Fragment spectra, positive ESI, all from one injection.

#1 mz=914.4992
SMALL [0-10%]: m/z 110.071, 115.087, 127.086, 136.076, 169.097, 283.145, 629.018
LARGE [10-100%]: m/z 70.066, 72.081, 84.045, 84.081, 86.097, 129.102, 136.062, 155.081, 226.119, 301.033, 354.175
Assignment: By mass alone: 136.076 C8H10NO+, 115.087 C5H11N2O+, 110.071 C5H8N3+, 86.097 C5H12N+, 84.081 C5H10N+, 72.081 C4H10N+, 70.066 C4H8N+. Possible markers: 84.081 (lysine or pipecolate immonium), 70.066 (proline immonium). No formula scored well. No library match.

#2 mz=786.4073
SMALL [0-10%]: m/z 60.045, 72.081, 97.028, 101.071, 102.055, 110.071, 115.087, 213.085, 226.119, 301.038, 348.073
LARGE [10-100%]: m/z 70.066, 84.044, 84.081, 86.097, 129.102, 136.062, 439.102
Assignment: By mass alone: 115.087 C5H11N2O+, 110.071 C5H8N3+, 102.055 C4H8NO2+, 101.071 C4H9N2O+, 84.081 C5H10N+, 84.044 C4H6NO+, 72.081 C4H10N+, 70.066 C4H8N+, 60.045 C2H6NO+. Possible markers: 84.081 (lysine or pipecolate immonium), 70.066 (proline immonium). No formula scored well. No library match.

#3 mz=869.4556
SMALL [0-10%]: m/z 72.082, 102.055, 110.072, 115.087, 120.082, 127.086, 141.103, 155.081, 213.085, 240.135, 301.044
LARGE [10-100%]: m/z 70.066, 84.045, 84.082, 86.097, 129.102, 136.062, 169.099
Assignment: By mass alone: 115.087 C5H11N2O+, 102.055 C4H8NO2+, 86.097 C5H12N+, 70.066 C4H8N+. Possible markers: 86.097 (leucine or isoleucine immonium), 70.066 (proline immonium). No formula scored well. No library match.

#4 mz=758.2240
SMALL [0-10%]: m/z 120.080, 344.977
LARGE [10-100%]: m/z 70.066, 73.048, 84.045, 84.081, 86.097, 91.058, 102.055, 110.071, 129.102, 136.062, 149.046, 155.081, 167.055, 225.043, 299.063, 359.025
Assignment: By mass alone: 110.071 C5H8N3+, 102.055 C4H8NO2+, 86.097 C5H12N+, 84.081 C5H10N+, 84.045 C4H6NO+, 70.066 C4H8N+. Possible markers: 86.097 (leucine or isoleucine immonium), 84.081 (lysine or pipecolate immonium), 84.045 (glutamate or glutamine fragment). No formula scored well. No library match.

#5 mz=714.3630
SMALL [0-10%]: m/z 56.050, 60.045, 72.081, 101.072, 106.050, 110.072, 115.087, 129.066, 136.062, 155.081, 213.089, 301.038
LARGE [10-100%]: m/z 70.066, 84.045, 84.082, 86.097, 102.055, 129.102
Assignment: By mass alone: 129.066 C5H9N2O2+, 115.087 C5H11N2O+, 106.050 C3H8NO3+, 102.055 C4H8NO2+, 101.072 C4H9N2O+, 86.097 C5H12N+, 72.081 C4H10N+, 70.066 C4H8N+, 60.045 C2H6NO+. Possible markers: 86.097 (leucine or isoleucine immonium), 70.066 (proline immonium). No formula scored well. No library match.

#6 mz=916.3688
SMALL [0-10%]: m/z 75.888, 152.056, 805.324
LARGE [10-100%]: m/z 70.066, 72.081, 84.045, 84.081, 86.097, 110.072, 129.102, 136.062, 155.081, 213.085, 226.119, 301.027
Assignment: By mass alone: 86.097 C5H12N+, 84.081 C5H10N+, 72.081 C4H10N+, 70.066 C4H8N+. Possible markers: 84.081 (lysine or pipecolate immonium), 70.066 (proline immonium). No formula scored well. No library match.

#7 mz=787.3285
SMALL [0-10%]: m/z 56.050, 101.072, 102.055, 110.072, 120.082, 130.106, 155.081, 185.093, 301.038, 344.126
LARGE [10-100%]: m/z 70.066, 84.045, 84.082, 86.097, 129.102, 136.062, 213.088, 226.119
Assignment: By mass alone: 136.062 C5H6N5+, 102.055 C4H8NO2+, 101.072 C4H9N2O+, 86.097 C5H12N+, 84.082 C5H10N+, 84.045 C4H6NO+, 70.066 C4H8N+. Possible markers: 136.062 (protonated adenine), 86.097 (leucine or isoleucine immonium), 84.082 (lysine or pipecolate immonium). No formula scored well. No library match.

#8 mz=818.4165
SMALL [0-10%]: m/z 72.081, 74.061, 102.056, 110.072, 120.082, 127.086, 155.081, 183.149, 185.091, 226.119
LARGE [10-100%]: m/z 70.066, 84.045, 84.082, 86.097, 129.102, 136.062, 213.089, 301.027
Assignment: By mass alone: 86.097 C5H12N+, 84.082 C5H10N+, 84.045 C4H6NO+, 72.081 C4H10N+, 70.066 C4H8N+. Possible markers: 86.097 (leucine or isoleucine immonium), 84.082 (lysine or pipecolate immonium), 84.045 (glutamate or glutamine fragment). No formula scored well. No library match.

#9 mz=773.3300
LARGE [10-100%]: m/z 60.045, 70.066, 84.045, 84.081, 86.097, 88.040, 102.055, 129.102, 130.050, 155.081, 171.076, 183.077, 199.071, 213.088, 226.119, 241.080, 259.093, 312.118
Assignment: By mass alone: 130.050 C5H8NO3+, 102.055 C4H8NO2+, 88.040 C3H6NO2+, 86.097 C5H12N+, 84.081 C5H10N+, 84.045 C4H6NO+, 70.066 C4H8N+, 60.045 C2H6NO+. Possible markers: 86.097 (leucine or isoleucine immonium), 84.081 (lysine or pipecolate immonium), 84.045 (glutamate or glutamine fragment). No formula scored well. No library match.

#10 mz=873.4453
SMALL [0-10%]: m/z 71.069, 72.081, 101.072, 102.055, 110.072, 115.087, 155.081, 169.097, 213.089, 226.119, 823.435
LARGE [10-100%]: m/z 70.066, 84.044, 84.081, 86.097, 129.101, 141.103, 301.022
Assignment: By mass alone: 115.087 C5H11N2O+, 102.055 C4H8NO2+, 101.072 C4H9N2O+, 86.097 C5H12N+, 84.081 C5H10N+, 84.044 C4H6NO+, 72.081 C4H10N+, 70.066 C4H8N+. Possible markers: 84.081 (lysine or pipecolate immonium), 70.066 (proline immonium). No formula scored well. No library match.

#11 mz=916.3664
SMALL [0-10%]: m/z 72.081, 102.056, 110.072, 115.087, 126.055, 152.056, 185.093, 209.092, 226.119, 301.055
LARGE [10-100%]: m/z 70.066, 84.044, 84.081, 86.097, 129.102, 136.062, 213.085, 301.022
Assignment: By mass alone: 115.087 C5H11N2O+, 86.097 C5H12N+, 84.081 C5H10N+, 84.044 C4H6NO+, 72.081 C4H10N+, 70.066 C4H8N+. Possible markers: 86.097 (leucine or isoleucine immonium), 84.081 (lysine or pipecolate immonium), 84.044 (glutamate or glutamine fragment). No formula scored well. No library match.

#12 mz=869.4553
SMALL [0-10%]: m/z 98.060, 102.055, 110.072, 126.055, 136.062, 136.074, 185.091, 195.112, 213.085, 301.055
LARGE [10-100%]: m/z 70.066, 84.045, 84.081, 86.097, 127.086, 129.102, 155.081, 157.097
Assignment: By mass alone: 157.097 C7H13N2O2+, 102.055 C4H8NO2+, 98.060 C5H8NO+, 86.097 C5H12N+, 84.081 C5H10N+, 70.066 C4H8N+. Possible markers: 84.081 (lysine or pipecolate immonium), 70.066 (proline immonium). No formula scored well. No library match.

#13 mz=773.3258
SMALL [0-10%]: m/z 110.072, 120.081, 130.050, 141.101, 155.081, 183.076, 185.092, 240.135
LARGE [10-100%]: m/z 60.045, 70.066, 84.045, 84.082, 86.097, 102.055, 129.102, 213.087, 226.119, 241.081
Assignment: By mass alone: 130.050 C5H8NO3+, 102.055 C4H8NO2+, 86.097 C5H12N+, 84.082 C5H10N+, 84.045 C4H6NO+, 70.066 C4H8N+, 60.045 C2H6NO+. Possible markers: 86.097 (leucine or isoleucine immonium), 84.082 (lysine or pipecolate immonium), 84.045 (glutamate or glutamine fragment). No formula scored well. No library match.

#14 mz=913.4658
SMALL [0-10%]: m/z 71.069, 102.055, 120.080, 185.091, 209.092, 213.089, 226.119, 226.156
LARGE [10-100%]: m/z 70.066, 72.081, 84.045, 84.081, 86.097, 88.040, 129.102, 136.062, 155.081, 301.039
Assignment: By mass alone: 102.055 C4H8NO2+, 88.040 C3H6NO2+, 86.097 C5H12N+, 84.081 C5H10N+, 72.081 C4H10N+, 70.066 C4H8N+. Possible markers: 86.097 (leucine or isoleucine immonium), 84.081 (lysine or pipecolate immonium), 70.066 (proline immonium). No formula scored well. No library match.

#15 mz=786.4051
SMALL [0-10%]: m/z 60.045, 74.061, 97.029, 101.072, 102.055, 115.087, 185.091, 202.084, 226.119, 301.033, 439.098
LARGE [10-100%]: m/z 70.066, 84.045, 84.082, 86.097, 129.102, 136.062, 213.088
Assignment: By mass alone: 115.087 C5H11N2O+, 102.055 C4H8NO2+, 101.072 C4H9N2O+, 97.029 C5H5O2+, 86.097 C5H12N+, 70.066 C4H8N+, 60.045 C2H6NO+. Possible markers: 86.097 (leucine or isoleucine immonium), 70.066 (proline immonium). No formula scored well. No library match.

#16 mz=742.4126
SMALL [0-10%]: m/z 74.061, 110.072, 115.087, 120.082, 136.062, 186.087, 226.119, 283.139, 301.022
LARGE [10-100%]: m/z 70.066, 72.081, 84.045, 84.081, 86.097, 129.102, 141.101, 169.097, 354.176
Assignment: By mass alone: 115.087 C5H11N2O+, 86.097 C5H12N+, 84.081 C5H10N+, 74.061 C3H8NO+, 72.081 C4H10N+, 70.066 C4H8N+. Possible markers: 86.097 (leucine or isoleucine immonium), 84.081 (lysine or pipecolate immonium), 70.066 (proline immonium). No formula scored well. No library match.

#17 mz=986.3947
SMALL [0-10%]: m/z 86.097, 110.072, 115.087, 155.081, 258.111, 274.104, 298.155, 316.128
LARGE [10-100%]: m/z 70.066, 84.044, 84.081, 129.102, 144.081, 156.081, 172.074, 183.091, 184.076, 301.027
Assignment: By mass alone: 156.081 C11H10N+, 144.081 C10H10N+, 115.087 C5H11N2O+, 86.097 C5H12N+, 84.081 C5H10N+, 84.044 C4H6NO+, 70.066 C4H8N+. Possible markers: 84.081 (lysine or pipecolate immonium), 70.066 (proline immonium). No formula scored well. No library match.

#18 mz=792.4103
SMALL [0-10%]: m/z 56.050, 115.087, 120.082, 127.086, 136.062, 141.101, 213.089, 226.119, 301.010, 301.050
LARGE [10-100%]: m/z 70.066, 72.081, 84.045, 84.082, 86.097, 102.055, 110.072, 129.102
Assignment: By mass alone: 115.087 C5H11N2O+, 102.055 C4H8NO2+, 86.097 C5H12N+, 84.045 C4H6NO+, 72.081 C4H10N+, 70.066 C4H8N+, 56.050 C3H6N+. Possible markers: 86.097 (leucine or isoleucine immonium), 84.045 (glutamate or glutamine fragment), 70.066 (proline immonium). No formula scored well. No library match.

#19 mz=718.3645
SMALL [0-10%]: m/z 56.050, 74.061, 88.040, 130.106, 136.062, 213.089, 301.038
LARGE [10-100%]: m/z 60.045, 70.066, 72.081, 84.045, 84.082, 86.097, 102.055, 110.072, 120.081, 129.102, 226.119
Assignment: By mass alone: 102.055 C4H8NO2+, 88.040 C3H6NO2+, 86.097 C5H12N+, 74.061 C3H8NO+, 72.081 C4H10N+, 70.066 C4H8N+, 60.045 C2H6NO+, 56.050 C3H6N+. Possible markers: 86.097 (leucine or isoleucine immonium), 70.066 (proline immonium). No formula scored well. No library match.

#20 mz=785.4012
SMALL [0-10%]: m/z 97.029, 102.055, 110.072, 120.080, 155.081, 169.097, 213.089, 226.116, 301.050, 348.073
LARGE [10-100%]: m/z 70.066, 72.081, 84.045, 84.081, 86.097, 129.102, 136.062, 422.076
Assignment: By mass alone: 102.055 C4H8NO2+, 97.029 C5H5O2+, 86.097 C5H12N+, 84.081 C5H10N+, 84.045 C4H6NO+, 72.081 C4H10N+, 70.066 C4H8N+. Possible markers: 86.097 (leucine or isoleucine immonium), 84.081 (lysine or pipecolate immonium), 70.066 (proline immonium). No formula scored well. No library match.

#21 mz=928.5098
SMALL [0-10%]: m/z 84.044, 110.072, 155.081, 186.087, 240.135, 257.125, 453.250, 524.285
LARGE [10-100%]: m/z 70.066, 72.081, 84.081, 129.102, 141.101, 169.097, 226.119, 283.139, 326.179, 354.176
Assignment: By mass alone: 84.081 C5H10N+, 84.044 C4H6NO+, 72.081 C4H10N+, 70.066 C4H8N+. Possible markers: 70.066 (proline immonium). No formula scored well. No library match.

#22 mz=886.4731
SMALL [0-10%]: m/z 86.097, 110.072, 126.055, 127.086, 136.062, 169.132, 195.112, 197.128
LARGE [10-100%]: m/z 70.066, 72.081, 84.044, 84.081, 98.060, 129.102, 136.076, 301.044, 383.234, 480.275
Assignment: By mass alone: 136.076 C8H10NO+, 98.060 C5H8NO+, 86.097 C5H12N+, 84.081 C5H10N+, 84.044 C4H6NO+, 72.081 C4H10N+, 70.066 C4H8N+. Possible markers: 136.076 (tyrosine immonium), 84.081 (lysine or pipecolate immonium), 70.066 (proline immonium). No formula scored well. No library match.

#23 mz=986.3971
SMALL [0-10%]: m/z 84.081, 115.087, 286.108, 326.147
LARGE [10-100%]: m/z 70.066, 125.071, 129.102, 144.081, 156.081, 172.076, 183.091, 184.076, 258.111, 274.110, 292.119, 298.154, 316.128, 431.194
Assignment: By mass alone: 156.081 C11H10N+, 144.081 C10H10N+, 125.071 C6H9N2O+, 115.087 C5H11N2O+, 84.081 C5H10N+, 70.066 C4H8N+. Possible markers: 70.066 (proline immonium). No formula scored well. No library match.

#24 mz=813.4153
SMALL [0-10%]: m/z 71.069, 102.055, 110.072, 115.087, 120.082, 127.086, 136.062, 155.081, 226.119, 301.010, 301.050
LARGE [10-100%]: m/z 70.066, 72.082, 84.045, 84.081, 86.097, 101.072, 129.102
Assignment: By mass alone: 115.087 C5H11N2O+, 101.072 C4H9N2O+, 86.097 C5H12N+, 84.081 C5H10N+, 84.045 C4H6NO+, 72.082 C4H10N+, 70.066 C4H8N+. Possible markers: 86.097 (leucine or isoleucine immonium), 84.081 (lysine or pipecolate immonium), 84.045 (glutamate or glutamine fragment). No formula scored well. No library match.

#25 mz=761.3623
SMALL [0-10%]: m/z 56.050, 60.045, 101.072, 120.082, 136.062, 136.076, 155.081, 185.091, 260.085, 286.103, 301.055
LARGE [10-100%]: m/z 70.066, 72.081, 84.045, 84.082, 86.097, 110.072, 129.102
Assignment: By mass alone: 136.076 C8H10NO+, 101.072 C4H9N2O+, 86.097 C5H12N+, 84.082 C5H10N+, 84.045 C4H6NO+, 72.081 C4H10N+, 70.066 C4H8N+, 60.045 C2H6NO+, 56.050 C3H6N+. Possible markers: 84.082 (lysine or pipecolate immonium), 84.045 (glutamate or glutamine fragment), 70.066 (proline immonium). No formula scored well. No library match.

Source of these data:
Organism listed for the study: Rattus norvegicus
Instrument: Thermo Q Exactive HF-X Orbitrap
Preparation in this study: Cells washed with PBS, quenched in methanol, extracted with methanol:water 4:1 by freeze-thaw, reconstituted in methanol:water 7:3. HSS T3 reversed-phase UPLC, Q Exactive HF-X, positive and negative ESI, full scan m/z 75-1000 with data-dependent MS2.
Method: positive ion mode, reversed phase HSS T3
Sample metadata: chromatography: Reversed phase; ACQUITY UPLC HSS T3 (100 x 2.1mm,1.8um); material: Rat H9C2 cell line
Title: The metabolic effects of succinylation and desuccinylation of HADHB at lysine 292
